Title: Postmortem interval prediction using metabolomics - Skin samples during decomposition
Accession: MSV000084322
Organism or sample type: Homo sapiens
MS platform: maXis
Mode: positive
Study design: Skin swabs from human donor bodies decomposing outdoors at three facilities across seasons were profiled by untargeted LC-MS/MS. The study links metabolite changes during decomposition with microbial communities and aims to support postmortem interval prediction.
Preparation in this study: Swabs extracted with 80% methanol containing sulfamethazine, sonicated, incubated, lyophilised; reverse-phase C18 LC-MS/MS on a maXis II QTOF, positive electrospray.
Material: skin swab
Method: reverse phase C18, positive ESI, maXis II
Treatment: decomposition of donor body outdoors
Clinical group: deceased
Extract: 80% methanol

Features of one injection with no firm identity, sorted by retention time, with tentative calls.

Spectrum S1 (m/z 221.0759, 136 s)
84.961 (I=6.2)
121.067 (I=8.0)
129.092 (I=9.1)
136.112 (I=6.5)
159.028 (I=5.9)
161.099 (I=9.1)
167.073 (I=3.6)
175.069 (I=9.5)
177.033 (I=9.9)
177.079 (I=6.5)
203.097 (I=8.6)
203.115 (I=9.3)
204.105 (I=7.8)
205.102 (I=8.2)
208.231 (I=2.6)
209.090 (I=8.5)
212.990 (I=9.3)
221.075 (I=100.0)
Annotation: No formula scored well. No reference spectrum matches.

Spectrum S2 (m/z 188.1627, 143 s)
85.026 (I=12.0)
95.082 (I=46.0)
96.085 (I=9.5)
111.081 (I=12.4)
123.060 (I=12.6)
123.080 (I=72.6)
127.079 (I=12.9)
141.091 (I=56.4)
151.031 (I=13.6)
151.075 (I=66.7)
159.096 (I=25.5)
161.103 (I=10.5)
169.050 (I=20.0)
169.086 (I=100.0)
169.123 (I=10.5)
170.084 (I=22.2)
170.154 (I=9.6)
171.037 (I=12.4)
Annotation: Composition C10H22NO2+; not identified further. This scan alone may not settle the call.

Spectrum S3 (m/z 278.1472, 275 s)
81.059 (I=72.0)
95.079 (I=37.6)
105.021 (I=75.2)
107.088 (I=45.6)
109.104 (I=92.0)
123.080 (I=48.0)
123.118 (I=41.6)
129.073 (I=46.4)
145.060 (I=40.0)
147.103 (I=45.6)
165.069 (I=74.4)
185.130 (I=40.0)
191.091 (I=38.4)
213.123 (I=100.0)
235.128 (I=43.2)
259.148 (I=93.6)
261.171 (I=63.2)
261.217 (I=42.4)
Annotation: Low-mass fragments fit 145.060 C5H9N2O3+, 123.118 C9H15+. No formula scored well. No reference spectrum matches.

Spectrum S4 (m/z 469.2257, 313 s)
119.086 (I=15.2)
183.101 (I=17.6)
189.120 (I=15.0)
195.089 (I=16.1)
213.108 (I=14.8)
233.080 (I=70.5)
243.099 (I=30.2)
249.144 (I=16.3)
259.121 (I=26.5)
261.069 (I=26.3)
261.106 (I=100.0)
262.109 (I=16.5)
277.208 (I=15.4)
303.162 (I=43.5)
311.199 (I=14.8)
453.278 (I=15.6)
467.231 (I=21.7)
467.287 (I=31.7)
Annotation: Low-mass fragments fit 119.086 C9H11+. No formula scored well. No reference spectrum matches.

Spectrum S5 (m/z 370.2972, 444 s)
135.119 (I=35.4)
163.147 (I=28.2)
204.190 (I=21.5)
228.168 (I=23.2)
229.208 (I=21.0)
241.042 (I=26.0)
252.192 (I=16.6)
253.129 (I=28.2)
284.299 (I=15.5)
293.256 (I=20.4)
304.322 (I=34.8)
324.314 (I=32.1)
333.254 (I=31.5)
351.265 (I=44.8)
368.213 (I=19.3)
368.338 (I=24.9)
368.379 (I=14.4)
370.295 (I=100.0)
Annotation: Mass differences fit C3H2O3 to 284.299. Low-mass fragments fit 135.119 C10H15+. No formula scored well. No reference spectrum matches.

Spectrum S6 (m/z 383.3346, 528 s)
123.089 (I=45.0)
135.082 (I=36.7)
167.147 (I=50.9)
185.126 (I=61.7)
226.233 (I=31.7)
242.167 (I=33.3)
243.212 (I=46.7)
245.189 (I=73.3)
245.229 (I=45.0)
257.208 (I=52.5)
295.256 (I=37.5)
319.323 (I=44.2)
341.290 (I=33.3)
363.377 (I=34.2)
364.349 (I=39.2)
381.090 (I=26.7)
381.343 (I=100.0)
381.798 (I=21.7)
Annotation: Mass differences fit C3H6 to 341.290, CH2O2 + H2O to 319.323. No formula scored well. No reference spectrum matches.
